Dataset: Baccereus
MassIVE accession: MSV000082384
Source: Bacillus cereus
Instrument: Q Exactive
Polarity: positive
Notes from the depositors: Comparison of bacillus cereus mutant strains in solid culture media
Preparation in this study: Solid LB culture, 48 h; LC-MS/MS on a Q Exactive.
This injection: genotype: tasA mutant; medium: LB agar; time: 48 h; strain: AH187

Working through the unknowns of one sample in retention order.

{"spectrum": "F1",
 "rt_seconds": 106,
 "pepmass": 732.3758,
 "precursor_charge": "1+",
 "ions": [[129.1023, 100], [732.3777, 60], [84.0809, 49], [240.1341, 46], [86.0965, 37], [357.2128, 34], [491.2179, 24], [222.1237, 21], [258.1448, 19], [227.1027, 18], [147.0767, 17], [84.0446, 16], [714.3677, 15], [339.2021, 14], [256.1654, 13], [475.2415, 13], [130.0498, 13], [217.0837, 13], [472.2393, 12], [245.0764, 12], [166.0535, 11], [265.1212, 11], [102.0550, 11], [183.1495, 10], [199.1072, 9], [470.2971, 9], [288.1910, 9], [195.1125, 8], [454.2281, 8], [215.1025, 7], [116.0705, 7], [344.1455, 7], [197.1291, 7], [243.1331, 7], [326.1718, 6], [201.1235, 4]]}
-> Low-mass fragments fit 147.0767 C5H11N2O3+, 130.0498 C5H8NO3+, 129.1023 C6H13N2O+, 116.0705 C5H10NO2+, 102.0550 C4H8NO2+, 86.0965 C5H12N+, 84.0809 C5H10N+, 84.0446 C4H6NO+. Often a marker: 86.0965 (leucine or isoleucine immonium), 84.0809 (lysine or pipecolate immonium), 84.0446 (glutamate or glutamine fragment); isomers are possible.

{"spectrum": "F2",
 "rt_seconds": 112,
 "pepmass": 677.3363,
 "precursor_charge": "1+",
 "ions": [[187.1442, 100, "C9H19N2O2+"], [215.1393, 45, "C10H19N2O3+"], [217.0822, 26, "C8H13N2O5+"], [86.0966, 20, "C5H12N+"], [247.1289, 20, "C10H19N2O5+"], [148.0605, 17, "C5H10NO4+"], [431.2142, 17], [187.1084, 16, "C8H15N2O3+"], [316.1503, 15, "C13H22N3O6+"], [512.2714, 13], [530.2819, 13], [101.0711, 11, "C4H9N2O+"], [413.2028, 9], [215.1052, 9], [244.1298, 9, "C10H18N3O4+"], [245.1324, 8, "C19H17+"], [350.2051, 8], [463.2039, 8, "C18H31N4O10+"], [502.2862, 8], [316.1868, 7, "C14H26N3O5+"], [189.0870, 7, "C7H13N2O4+"], [84.0446, 7, "C4H6NO+"], [399.1876, 6], [246.1348, 6], [171.0767, 6, "C7H11N2O3+"], [147.0768, 5, "C5H11N2O3+"], [275.0702, 5, "C18H11O3+"], [143.1180, 5, "C7H15N2O+"], [197.1290, 5, "C10H17N2O2+"], [484.2758, 5], [298.1397, 5, "C13H20N3O5+"], [677.3362, 4, "precursor"], [241.1912, 4, "C13H25N2O2+"], [169.1336, 4, "C9H17N2O+"]]}
-> Ion C28H49N6O13+, likely [M+H]+ of C28H48N6O13; structure open. Class: Carboxylic acids and derivatives. This scan alone may not settle the call.

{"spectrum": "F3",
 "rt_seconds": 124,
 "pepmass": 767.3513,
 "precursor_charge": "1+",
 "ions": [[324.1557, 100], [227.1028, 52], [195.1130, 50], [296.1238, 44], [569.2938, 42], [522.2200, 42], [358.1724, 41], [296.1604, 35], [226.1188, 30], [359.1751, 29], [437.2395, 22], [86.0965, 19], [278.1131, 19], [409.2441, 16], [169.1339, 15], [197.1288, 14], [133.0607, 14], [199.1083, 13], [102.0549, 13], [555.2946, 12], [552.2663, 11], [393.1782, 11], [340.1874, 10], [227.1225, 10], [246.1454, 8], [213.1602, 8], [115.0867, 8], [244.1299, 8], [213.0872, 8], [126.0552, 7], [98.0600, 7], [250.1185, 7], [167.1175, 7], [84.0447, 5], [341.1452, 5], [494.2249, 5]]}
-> Low-mass fragments fit 169.1339 C9H17N2O+, 126.0552 C6H8NO2+, 115.0867 C5H11N2O+, 102.0549 C4H8NO2+, 98.0600 C5H8NO+, 86.0965 C5H12N+, 84.0447 C4H6NO+. Often a marker: 86.0965 (leucine or isoleucine immonium); isomers are possible.
